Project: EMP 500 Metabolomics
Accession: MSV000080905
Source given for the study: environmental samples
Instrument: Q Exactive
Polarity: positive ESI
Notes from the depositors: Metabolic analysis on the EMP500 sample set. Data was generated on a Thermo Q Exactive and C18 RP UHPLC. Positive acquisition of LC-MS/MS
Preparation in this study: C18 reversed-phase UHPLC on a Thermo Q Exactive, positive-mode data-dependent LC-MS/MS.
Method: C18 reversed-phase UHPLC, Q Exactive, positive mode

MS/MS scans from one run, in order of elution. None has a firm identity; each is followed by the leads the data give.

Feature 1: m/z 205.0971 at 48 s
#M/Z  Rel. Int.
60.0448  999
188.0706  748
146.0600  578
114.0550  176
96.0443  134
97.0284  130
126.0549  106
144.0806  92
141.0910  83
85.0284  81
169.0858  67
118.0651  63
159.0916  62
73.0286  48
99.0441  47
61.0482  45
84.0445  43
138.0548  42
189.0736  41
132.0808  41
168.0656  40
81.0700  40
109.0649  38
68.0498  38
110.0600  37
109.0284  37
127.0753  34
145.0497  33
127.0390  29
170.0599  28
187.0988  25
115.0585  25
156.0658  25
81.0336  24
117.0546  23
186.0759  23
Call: [M+H]+ of C11H12N2O2; best candidate, uncertain: Tryptophan, NC(Cc1c[nH]c2ccccc12)C(=O)O.
Annotated peaks: 60.0448 C2H6NO+; 73.0286 C3H5O2+; 81.0700 C6H9+; 84.0445 C4H6NO+; 85.0284 C4H5O2+; 96.0443 C5H6NO+; 97.0284 C5H5O2+; 99.0441 C5H7O2+; 114.0550 C5H8NO2+; 118.0651 C8H8N+; 126.0549 C6H8NO2+; 132.0808 C9H10N+; 138.0548 C7H8NO2+; 144.0806 C10H10N+; 146.0600 C9H8NO+; 159.0916 C10H11N2+; 188.0706 C11H10NO2+
Structure candidates for C11H12N2O2 [M+H]+, most likely first: Tryptophan, NC(Cc1c[nH]c2ccccc12)C(=O)O 60%; other 40%

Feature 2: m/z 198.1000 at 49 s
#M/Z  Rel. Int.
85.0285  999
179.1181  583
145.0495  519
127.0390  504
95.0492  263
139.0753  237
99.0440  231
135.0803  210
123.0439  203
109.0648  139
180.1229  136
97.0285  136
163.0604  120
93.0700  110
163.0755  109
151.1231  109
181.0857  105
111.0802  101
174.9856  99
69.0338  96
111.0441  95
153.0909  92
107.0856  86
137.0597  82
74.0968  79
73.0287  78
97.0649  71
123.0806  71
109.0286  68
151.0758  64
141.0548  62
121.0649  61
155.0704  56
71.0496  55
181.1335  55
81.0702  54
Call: Fragments with one fitting formula: 155.0704 C8H11O3+, 151.0758 C9H11O2+, 141.0548 C7H9O3+, 127.0390 C6H7O3+, 123.0806 C8H11O+, 121.0649 C8H9O+, 107.0856 C8H11+, 93.0700 C7H9+, 81.0702 C6H9+, 74.0968 C4H12N+. No confident formula. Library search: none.

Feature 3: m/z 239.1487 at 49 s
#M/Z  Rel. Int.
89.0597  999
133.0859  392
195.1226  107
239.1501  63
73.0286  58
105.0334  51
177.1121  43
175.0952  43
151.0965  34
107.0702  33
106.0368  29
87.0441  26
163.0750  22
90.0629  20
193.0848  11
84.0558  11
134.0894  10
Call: [M+H]+ of C10H22O6, probably pentaethylene glycol, OCCOCCOCCOCCOCCO. Likely class: Organooxygen compounds.
Annotated peaks: 73.0286 C3H5O2+; 89.0597 C4H9O2+ (piece *CCOCCO); 105.0334 C7H5O+; 133.0859 C6H13O3+ (piece *CCOCCOCCO); 177.1121 C8H17O4+ (piece *CCOCCOCCOCCO); 195.1226 C8H19O5+; 239.1501 C10H23O6+ precursor
Structure candidates for C10H22O6 [M+H]+, most likely first: pentaethylene glycol, OCCOCCOCCOCCOCCO 87%; other 13%

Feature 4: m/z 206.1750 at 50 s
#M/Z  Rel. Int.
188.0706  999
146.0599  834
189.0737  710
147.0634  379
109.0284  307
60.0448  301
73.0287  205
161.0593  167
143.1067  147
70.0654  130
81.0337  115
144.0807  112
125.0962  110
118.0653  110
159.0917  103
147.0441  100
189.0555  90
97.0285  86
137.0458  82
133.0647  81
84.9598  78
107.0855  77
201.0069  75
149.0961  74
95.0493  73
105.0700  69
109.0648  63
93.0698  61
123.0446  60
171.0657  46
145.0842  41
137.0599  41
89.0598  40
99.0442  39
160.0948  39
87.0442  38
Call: Tentative composition C10H24NO3+. This scan alone may not settle the call. Some main peaks are unassigned, so the spectrum may be mixed.

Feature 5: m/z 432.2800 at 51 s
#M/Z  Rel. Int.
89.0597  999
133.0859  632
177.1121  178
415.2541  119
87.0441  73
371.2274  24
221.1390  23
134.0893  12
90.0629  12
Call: [M+NH4]+ of C18H38O10, probably Nonaethylene glycol, OCCOCCOCCOCCOCCOCCOCCOCCOCCO. Likely class: Organooxygen compounds.
Annotated peaks: 87.0441 C4H7O2+; 89.0597 C4H9O2+ (piece *CCOCCO); 133.0859 C6H13O3+ (piece *CCOCCOCCO); 177.1121 C8H17O4+ (piece *CCOCCOCCOCCO); 415.2541 C18H39O10+
Structure candidates for C18H38O10 [M+NH4]+, most likely first: Nonaethylene glycol, OCCOCCOCCOCCOCCOCCOCCOCCOCCO 88%; other 12%

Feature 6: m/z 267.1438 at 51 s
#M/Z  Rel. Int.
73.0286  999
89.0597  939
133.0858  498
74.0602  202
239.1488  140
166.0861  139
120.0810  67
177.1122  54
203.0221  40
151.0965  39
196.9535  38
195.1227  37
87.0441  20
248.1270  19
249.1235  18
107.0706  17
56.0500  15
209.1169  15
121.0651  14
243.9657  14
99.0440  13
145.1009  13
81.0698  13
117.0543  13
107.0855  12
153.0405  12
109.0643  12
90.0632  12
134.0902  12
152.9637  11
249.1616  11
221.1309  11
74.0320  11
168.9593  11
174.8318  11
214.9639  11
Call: C11H23O7+; most likely C11H22O7 as [M+H]+. No structure assigned.
Annotated peaks: 73.0286 C3H5O2+; 89.0597 C4H9O2+; 133.0858 C6H13O3+; 177.1122 C8H17O4+; 239.1488 C10H23O6+
Structure candidates for C11H22O7 [M+H]+, most likely first: O=COCCOCCOCCOCCOCCO (in silico) 19%; other 81%

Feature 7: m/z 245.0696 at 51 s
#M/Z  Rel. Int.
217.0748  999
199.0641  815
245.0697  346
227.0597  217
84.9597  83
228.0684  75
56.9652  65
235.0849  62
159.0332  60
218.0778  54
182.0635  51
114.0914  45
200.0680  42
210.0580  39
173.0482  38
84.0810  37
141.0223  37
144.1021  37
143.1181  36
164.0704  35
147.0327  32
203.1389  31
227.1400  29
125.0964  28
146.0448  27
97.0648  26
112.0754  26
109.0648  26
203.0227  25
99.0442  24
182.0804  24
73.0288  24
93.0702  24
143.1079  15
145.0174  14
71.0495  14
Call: Reads as metal adduct ion.

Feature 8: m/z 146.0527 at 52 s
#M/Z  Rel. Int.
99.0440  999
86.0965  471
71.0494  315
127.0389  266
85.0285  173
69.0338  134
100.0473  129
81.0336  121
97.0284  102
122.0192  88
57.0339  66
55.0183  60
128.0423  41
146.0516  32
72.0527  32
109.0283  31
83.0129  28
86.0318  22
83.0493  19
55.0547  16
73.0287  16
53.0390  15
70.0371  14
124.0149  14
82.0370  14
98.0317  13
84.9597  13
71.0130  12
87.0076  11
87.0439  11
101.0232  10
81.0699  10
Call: Fragments with one fitting formula: 71.0494 C4H7O+, 69.0338 C4H5O+. No confident formula. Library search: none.

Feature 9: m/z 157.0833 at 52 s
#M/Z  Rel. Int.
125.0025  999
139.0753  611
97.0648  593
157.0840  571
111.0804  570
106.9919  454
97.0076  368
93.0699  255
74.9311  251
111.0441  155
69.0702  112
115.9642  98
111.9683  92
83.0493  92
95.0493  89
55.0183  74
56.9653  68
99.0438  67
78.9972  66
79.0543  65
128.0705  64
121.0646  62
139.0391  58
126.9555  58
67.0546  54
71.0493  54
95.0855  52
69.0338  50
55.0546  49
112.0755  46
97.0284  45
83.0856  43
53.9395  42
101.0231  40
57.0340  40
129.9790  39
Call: Tentative composition C6H14NaO3+. This scan alone may not settle the call. Some main peaks are unassigned, so the spectrum may be mixed.

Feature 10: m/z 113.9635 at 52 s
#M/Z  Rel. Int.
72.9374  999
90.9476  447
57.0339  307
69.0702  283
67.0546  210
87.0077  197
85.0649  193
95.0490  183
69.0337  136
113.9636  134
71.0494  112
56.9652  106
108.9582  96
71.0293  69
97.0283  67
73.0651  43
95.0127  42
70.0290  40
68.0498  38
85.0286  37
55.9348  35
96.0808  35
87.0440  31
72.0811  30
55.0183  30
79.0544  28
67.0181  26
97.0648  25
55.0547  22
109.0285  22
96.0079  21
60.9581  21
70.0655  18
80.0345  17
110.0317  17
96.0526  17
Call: Reads as iron adduct ion (FeC2H4NO+).

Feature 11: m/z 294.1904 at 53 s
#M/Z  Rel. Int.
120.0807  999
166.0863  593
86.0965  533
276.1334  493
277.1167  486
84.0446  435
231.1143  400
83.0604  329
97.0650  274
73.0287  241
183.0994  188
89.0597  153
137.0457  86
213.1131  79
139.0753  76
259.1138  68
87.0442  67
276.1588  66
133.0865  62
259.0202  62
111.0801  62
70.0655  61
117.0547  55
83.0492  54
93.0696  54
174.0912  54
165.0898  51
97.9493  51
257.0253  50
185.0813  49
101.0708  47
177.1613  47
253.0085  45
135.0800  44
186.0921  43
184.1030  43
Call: Tentative composition C13H28NO6+. This ion alone may not settle the call.
Annotated peaks: 70.0655 C4H8N+; 73.0287 C3H5O2+; 83.0492 C5H7O+; 84.0446 C4H6NO+; 86.0965 C5H12N+; 87.0442 C4H7O2+; 89.0597 C4H9O2+; 93.0696 C7H9+; 97.0650 C6H9O+; 111.0801 C7H11O+; 117.0547 C5H9O3+; 120.0807 C8H10N+; 133.0865 C6H13O3+; 135.0800 C9H11O+; 139.0753 C8H11O2+; 213.1131 C11H17O4+

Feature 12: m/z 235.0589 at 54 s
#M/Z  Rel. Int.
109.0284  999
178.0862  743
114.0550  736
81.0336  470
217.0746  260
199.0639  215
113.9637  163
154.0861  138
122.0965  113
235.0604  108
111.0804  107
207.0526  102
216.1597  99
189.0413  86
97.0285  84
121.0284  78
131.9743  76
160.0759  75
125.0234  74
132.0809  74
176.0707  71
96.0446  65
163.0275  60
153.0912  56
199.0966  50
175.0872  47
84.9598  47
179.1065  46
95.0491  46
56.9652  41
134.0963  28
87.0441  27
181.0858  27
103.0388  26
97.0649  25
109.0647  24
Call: Composition C12H11O5+; not identified further. This scan alone may not settle the call. Some main peaks are unassigned, so the spectrum may be mixed.

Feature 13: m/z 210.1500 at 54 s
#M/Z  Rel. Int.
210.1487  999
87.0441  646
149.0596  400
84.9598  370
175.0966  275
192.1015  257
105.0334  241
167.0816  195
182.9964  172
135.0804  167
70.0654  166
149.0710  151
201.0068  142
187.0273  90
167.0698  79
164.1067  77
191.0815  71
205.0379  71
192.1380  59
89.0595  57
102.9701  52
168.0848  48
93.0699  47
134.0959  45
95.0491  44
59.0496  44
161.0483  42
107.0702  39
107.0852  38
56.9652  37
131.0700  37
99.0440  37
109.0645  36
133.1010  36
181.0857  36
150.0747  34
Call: C12H20NO2+; most likely C12H19NO2 as [M+H]+. No structure assigned.

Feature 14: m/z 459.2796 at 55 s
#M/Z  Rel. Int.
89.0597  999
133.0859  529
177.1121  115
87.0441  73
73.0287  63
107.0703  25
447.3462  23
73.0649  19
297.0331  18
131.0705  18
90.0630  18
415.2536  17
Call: [M+H]+ of C20H42O11; best candidate, uncertain: decaethylene glycol, OCCOCCOCCOCCOCCOCCOCCOCCOCCOCCO. Likely class: Organooxygen compounds.
Annotated peaks: 73.0287 C3H5O2+; 87.0441 C4H7O2+; 89.0597 C4H9O2+; 133.0859 C6H13O3+; 177.1121 C8H17O4+
Structure candidates for C20H42O11 [M+H]+, most likely first: decaethylene glycol, OCCOCCOCCOCCOCCOCCOCCOCCOCCOCCO 67%; other 33%

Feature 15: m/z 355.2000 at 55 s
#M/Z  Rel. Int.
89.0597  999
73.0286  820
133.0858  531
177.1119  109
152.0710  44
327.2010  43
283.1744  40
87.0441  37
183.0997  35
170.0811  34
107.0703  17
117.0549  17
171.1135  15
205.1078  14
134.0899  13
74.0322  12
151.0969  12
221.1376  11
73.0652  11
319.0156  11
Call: Fragments with one fitting formula: 89.0597 C4H9O2+, 73.0286 C3H5O2+. Often a marker: 89.0597 (polyethylene glycol unit); isomers are possible. No confident formula. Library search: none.

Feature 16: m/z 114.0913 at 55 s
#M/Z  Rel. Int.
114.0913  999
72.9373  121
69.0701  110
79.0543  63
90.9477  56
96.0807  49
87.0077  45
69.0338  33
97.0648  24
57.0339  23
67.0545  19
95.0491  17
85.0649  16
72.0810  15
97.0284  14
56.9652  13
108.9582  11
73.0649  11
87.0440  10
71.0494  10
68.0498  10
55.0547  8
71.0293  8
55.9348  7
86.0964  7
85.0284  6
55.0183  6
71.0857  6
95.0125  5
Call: Composition C6H12NO+; not identified further.
Annotated peaks: 55.0183 C3H3O+; 55.0547 C4H7+; 57.0339 C3H5O+; 67.0545 C5H7+; 68.0498 C4H6N+; 69.0338 C4H5O+; 69.0701 C5H9+; 71.0494 C4H7O+; 71.0857 C5H11+; 72.0810 C4H10N+; 73.0649 C4H9O+; 79.0543 C6H7+; 85.0649 C5H9O+; 86.0964 C5H12N+; 96.0807 C6H10N+; 97.0648 C6H9O+; 114.0913 C6H12NO+ precursor
